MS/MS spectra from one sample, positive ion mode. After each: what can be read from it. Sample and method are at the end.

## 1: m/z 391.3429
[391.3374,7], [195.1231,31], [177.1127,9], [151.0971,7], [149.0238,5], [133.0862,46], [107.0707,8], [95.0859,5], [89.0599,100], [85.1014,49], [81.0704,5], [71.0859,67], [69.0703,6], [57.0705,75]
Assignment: Tentatively 2-[2-[2-(2-tetradecoxyethoxy)ethoxy]ethoxy]ethanol, CCCCCCCCCCCCCCOCCOCCOCCOCCO or a related isomer (C22H46O5, [M+H]+). Class: Organooxygen compounds. Estimated probability 0.64. RT = 7.5 min.
Structure candidates for C22H46O5 [M+H]+, most likely first: 2-[2-[2-(2-tetradecoxyethoxy)ethoxy]ethoxy]ethanol, CCCCCCCCCCCCCCOCCOCCOCCOCCO: 64% | something else: 36%
Fragment ions: 57.0705 C4H9+ | 69.0703 C5H9+ | 71.0859 C5H11+ | 81.0704 C6H9+ | 85.1014 C6H13+ | 95.0859 C7H11+ | 107.0707 C4H11O3+ | 151.0971 C6H15O4+ | 195.1231 C8H19O5+

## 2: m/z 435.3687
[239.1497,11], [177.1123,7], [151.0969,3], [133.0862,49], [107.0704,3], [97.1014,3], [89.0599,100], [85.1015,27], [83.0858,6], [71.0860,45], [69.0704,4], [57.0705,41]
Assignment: Tentatively CCCCCCCCCCCCCCOCCOCCOCCOCCOCCO or a related isomer (C24H50O6, [M+H]+). Class: Organooxygen compounds. Estimated probability 0.54. RT = 7.5 min.
Structure candidates for C24H50O6 [M+H]+, most likely first: CCCCCCCCCCCCCCOCCOCCOCCOCCOCCO: 54% | something else: 46%
Fragment ions: 57.0705 C4H9+ | 69.0704 C5H9+ | 71.0860 C5H11+ | 83.0858 C6H11+ | 85.1015 C6H13+ | 239.1497 C10H23O6+

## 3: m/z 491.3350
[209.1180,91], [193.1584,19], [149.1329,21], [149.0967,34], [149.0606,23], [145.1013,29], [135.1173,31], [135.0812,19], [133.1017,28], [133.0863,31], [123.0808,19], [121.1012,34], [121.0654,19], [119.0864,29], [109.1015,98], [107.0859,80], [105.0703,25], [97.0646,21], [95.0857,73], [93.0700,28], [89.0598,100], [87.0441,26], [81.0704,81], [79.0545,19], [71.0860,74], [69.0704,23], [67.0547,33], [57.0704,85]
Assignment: Tentative composition C29H47O6+. This scan alone may not settle the call. Estimated probability 0.72. RT = 7.5 min.
Fragment ions: 57.0704 C4H9+ | 67.0547 C5H7+ | 69.0704 C5H9+ | 71.0860 C5H11+ | 79.0545 C6H7+ | 81.0704 C6H9+ | 87.0441 C4H7O2+ | 93.0700 C7H9+ | 95.0857 C7H11+ | 97.0646 C6H9O+ | 105.0703 C8H9+ | 107.0859 C8H11+ | 109.1015 C8H13+ | 119.0864 C9H11+ | 121.0654 C8H9O+ | 121.1012 C9H13+ | 123.0808 C8H11O+ | 133.1017 C10H13+ | 135.0812 C9H11O+ | 135.1173 C10H15+ | 145.1013 C11H13+ | 149.0606 C9H9O2+ | 149.0967 C10H13O+ | 149.1329 C11H17+ | 193.1584 C13H21O+ | 209.1180 C12H17O3+

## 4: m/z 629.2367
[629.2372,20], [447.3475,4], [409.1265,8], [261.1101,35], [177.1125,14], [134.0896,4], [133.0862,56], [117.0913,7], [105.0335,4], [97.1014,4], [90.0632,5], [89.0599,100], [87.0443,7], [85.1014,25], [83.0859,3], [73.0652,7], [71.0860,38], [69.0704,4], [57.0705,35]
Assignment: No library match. Ranked ion formulas (unconfirmed): C29H42O13P+ (score 0.15, explains 91%). By mass alone: 133.0862 C6H13O3+, 117.0913 C6H13O2+, 89.0599 C4H9O2+, 87.0443 C4H7O2+, 85.1014 C6H13+, 73.0652 C4H9O+, 71.0860 C5H11+, 57.0705 C4H9+. RT = 7.5 min

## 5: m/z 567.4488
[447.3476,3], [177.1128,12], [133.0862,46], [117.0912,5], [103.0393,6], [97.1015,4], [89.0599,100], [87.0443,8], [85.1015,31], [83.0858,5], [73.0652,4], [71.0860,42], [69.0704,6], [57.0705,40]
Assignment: Tentatively CCCCCCCCCCCCCCOCCOCCOCCOCCOCCOCCOCCOCCO or a related isomer (C30H62O9, [M+H]+). Class: Organooxygen compounds. Estimated probability 0.52. RT = 7.5 min.
Structure candidates for C30H62O9 [M+H]+, most likely first: CCCCCCCCCCCCCCOCCOCCOCCOCCOCCOCCOCCOCCO: 52% | something else: 48%
Fragment ions: 57.0705 C4H9+ | 69.0704 C5H9+ | 71.0860 C5H11+ | 73.0652 C4H9O+ | 83.0858 C6H11+ | 85.1015 C6H13+ | 87.0443 C4H7O2+ | 89.0599 C4H9O2+ | 97.1015 C7H13+ | 103.0393 C4H7O3+ | 117.0912 C6H13O2+ | 133.0862 C6H13O3+ | 177.1128 C8H17O4+

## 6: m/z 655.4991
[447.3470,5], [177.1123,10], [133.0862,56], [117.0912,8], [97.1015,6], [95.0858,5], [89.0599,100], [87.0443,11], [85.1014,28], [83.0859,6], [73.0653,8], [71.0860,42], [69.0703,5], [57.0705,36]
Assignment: Tentatively CCCCCCCCCCCCCCOCCOCCOCCOCCOCCOCCOCCOCCOCCOCCO or a related isomer (C34H70O11, [M+H]+). Class: Organooxygen compounds. Estimated probability 0.68. RT = 7.5 min.
Structure candidates for C34H70O11 [M+H]+, most likely first: CCCCCCCCCCCCCCOCCOCCOCCOCCOCCOCCOCCOCCOCCOCCO: 68% | something else: 32%
Fragment ions: 57.0705 C4H9+ | 69.0703 C5H9+ | 71.0860 C5H11+ | 73.0653 C4H9O+ | 83.0859 C6H11+ | 85.1014 C6H13+ | 87.0443 C4H7O2+ | 89.0599 C4H9O2+ | 95.0858 C7H11+ | 97.1015 C7H13+ | 117.0912 C6H13O2+ | 133.0862 C6H13O3+ | 177.1123 C8H17O4+

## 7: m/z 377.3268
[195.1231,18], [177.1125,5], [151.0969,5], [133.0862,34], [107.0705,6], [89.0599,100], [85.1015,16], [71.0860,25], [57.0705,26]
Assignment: Tentatively 2-[2-[2-(2-tridecoxyethoxy)ethoxy]ethoxy]ethanol, CCCCCCCCCCCCCOCCOCCOCCOCCO or a related isomer (C21H44O5, [M+H]+). Estimated probability 0.58. RT = 7.6 min.
Structure candidates for C21H44O5 [M+H]+, most likely first: 2-[2-[2-(2-tridecoxyethoxy)ethoxy]ethoxy]ethanol, CCCCCCCCCCCCCOCCOCCOCCOCCO: 58% | something else: 42%
Fragment ions: 57.0705 C4H9+ | 71.0860 C5H11+ | 85.1015 C6H13+ | 107.0705 C4H11O3+ | 151.0969 C6H15O4+ | 195.1231 C8H19O5+

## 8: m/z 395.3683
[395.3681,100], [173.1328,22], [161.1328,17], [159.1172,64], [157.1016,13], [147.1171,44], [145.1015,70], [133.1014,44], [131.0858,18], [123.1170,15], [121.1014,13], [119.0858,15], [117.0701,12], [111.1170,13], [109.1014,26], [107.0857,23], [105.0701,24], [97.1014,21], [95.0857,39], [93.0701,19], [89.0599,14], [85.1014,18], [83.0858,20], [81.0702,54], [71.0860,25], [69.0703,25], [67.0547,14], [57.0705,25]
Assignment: Ion C29H47+, likely [M+H-2H2O]+ of C29H50O2; structure open. Class: Steroids and steroid derivatives. Estimated probability 0.86. RT = 7.5 min.
Fragment ions: 57.0705 C4H9+ | 67.0547 C5H7+ | 69.0703 C5H9+ | 71.0860 C5H11+ | 81.0702 C6H9+ | 83.0858 C6H11+ | 85.1014 C6H13+ | 93.0701 C7H9+ | 95.0857 C7H11+ | 97.1014 C7H13+ | 105.0701 C8H9+ | 107.0857 C8H11+ | 109.1014 C8H13+ | 111.1170 C8H15+ | 117.0701 C9H9+ | 119.0858 C9H11+ | 121.1014 C9H13+ | 123.1170 C9H15+ | 131.0858 C10H11+ | 133.1014 C10H13+ | 145.1015 C11H13+ | 147.1171 C11H15+ | 157.1016 C12H13+ | 159.1172 C12H15+ | 161.1328 C12H17+ | 173.1328 C13H17+ | 395.3681 C29H47+ precursor

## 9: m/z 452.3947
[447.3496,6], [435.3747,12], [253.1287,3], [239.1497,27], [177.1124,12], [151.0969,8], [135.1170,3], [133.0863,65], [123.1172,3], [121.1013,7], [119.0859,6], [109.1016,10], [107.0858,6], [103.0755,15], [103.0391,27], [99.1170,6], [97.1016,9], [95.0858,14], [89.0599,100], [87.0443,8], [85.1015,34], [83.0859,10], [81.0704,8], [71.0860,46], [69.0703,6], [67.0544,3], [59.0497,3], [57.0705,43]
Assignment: Tentatively CCCCCCCCCCCCCCOCCOCCOCCOCCOCCO or a related isomer (C24H50O6, [M+NH4]+). Class: Organooxygen compounds. Estimated probability 0.52. RT = 7.5 min.
Structure candidates for C24H50O6 [M+NH4]+, most likely first: CCCCCCCCCCCCCCOCCOCCOCCOCCOCCO: 52% | something else: 48%
Fragment ions: 57.0705 C4H9+ | 69.0703 C5H9+ | 71.0860 C5H11+ | 81.0704 C6H9+ | 83.0859 C6H11+ | 85.1015 C6H13+ | 87.0443 C4H7O2+ | 95.0858 C7H11+ | 97.1016 C7H13+ | 99.1170 C7H15+ | 103.0391 C4H7O3+ | 103.0755 C5H11O2+ | 107.0858 C8H11+ | 109.1016 C8H13+ | 119.0859 C9H11+ | 121.1013 C9H13+ | 151.0969 C6H15O4+ | 239.1497 C10H23O6+

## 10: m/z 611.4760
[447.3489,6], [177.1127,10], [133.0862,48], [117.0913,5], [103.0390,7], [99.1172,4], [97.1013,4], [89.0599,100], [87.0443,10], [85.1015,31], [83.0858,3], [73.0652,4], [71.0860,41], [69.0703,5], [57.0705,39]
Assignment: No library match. No formula scored well. By mass alone: 133.0862 C6H13O3+, 117.0913 C6H13O2+, 103.0390 C4H7O3+, 89.0599 C4H9O2+, 87.0443 C4H7O2+, 85.1015 C6H13+, 71.0860 C5H11+, 69.0703 C5H9+, 57.0705 C4H9+. RT = 7.5 min

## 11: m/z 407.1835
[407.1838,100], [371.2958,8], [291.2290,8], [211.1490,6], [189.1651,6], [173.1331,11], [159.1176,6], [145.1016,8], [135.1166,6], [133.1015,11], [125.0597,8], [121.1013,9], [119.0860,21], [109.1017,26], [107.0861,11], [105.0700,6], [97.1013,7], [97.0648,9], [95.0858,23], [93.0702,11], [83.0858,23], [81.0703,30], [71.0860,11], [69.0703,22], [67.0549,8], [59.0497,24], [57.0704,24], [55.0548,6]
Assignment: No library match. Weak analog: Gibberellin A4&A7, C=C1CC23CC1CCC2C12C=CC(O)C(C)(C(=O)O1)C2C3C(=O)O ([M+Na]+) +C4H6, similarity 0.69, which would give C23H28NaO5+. Ranked ion formulas (unconfirmed): C18H32O8P+ (score 0.38, explains 93%); C23H28NaO5+ (score 0.08, explains 93%). By mass alone: 173.1331 C13H17+, 159.1176 C12H15+, 145.1016 C11H13+, 135.1166 C10H15+, 133.1015 C10H13+, 125.0597 C7H9O2+, 121.1013 C9H13+, 119.0860 C9H11+, 109.1017 C8H13+, 107.0861 C8H11+, 105.0700 C8H9+, 97.1013 C7H13+, 97.0648 C6H9O+, 95.0858 C7H11+, 93.0702 C7H9+, 83.0858 C6H11+, 81.0703 C6H9+, 71.0860 C5H11+, 69.0703 C5H9+, 67.0549 C5H7+, 59.0497 C3H7O+, 57.0704 C4H9+, 55.0548 C4H7+. RT = 7.5 min

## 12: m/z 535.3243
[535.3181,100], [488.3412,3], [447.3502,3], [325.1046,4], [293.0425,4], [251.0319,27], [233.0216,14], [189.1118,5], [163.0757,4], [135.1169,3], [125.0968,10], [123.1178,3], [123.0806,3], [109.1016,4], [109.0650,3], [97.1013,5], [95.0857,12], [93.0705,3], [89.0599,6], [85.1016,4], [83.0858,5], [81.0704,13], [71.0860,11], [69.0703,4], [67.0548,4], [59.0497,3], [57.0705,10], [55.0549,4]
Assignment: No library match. Ranked ion formulas (unconfirmed): C28H48NaO8+ (score 0.32, explains 93%). By mass alone: 135.1169 C10H15+, 125.0968 C8H13O+, 123.1178 C9H15+, 123.0806 C8H11O+, 109.1016 C8H13+, 109.0650 C7H9O+, 97.1013 C7H13+, 95.0857 C7H11+, 93.0705 C7H9+, 89.0599 C4H9O2+, 85.1016 C6H13+, 83.0858 C6H11+, 81.0704 C6H9+, 71.0860 C5H11+, 69.0703 C5H9+, 67.0548 C5H7+, 59.0497 C3H7O+, 57.0705 C4H9+, 55.0549 C4H7+. RT = 7.5 min

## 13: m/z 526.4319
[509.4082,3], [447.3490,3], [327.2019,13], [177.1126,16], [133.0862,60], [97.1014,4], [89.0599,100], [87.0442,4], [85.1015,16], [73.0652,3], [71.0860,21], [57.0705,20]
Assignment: Tentatively CCCCCCCCCCCCCOCCOCCOCCOCCOCCOCCOCCO or a related isomer (C27H56O8, [M+NH4]+). Class: Organooxygen compounds. Estimated probability 0.69. RT = 7.5 min.
Structure candidates for C27H56O8 [M+NH4]+, most likely first: CCCCCCCCCCCCCOCCOCCOCCOCCOCCOCCOCCO: 69% | CC(C)CCCCCCCCCCOCCOCCOCCOCCOCCOCCOCCO: 4% | something else: 27%
Fragment ions: 57.0705 C4H9+ | 71.0860 C5H11+ | 85.1015 C6H13+ | 87.0442 C4H7O2+ | 327.2019 C14H31O8+

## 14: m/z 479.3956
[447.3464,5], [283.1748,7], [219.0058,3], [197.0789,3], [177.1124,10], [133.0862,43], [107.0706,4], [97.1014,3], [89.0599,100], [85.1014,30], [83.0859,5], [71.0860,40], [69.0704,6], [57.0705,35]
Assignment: Tentatively 3,6,9,12,15,18-Hexaoxadotriacontan-1-ol, CCCCCCCCCCCCCCOCCOCCOCCOCCOCCOCCO or a related isomer (C26H54O7, [M+H]+). Class: Organooxygen compounds. Estimated probability 0.67. RT = 7.5 min.
Structure candidates for C26H54O7 [M+H]+, most likely first: 3,6,9,12,15,18-Hexaoxadotriacontan-1-ol, CCCCCCCCCCCCCCOCCOCCOCCOCCOCCOCCO: 67% | something else: 33%
Fragment ions: 57.0705 C4H9+ | 69.0704 C5H9+ | 71.0860 C5H11+ | 83.0859 C6H11+ | 85.1014 C6H13+ | 283.1748 C12H27O7+

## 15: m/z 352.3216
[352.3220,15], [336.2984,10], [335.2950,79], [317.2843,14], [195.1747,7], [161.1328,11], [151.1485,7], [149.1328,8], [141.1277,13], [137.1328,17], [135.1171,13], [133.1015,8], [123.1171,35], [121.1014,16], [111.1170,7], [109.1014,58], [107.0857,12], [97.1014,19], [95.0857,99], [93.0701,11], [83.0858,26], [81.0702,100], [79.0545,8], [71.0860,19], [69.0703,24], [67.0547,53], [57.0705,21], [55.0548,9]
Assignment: A weak lead: FA 22:3, C22H38O2, [M+NH4]+. Estimated probability 0.54. RT = 7.5 min.
Fragment ions: 55.0548 C4H7+ | 57.0705 C4H9+ | 67.0547 C5H7+ | 69.0703 C5H9+ | 71.0860 C5H11+ | 79.0545 C6H7+ | 81.0702 C6H9+ | 83.0858 C6H11+ | 93.0701 C7H9+ | 95.0857 C7H11+ | 97.1014 C7H13+ | 107.0857 C8H11+ | 109.1014 C8H13+ | 111.1170 C8H15+ | 121.1014 C9H13+ | 123.1171 C9H15+ | 133.1015 C10H13+ | 135.1171 C10H15+ | 137.1328 C10H17+ | 141.1277 C9H17O+ | 149.1328 C11H17+ | 151.1485 C11H19+ | 161.1328 C12H17+ | 195.1747 C13H23O+ | 317.2843 C22H37O+ | 335.2950 C22H39O2+ | 352.3220 C22H42NO2+ precursor

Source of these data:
Organism: Homo sapiens
MS platform: Q Exactive
Preparation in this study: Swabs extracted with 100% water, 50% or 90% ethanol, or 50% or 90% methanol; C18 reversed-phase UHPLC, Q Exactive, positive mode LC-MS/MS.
Extract: 90% ethanol
Swab type: S2
Method: C18 RP-UHPLC Q Exactive positive
Material: feces
Study: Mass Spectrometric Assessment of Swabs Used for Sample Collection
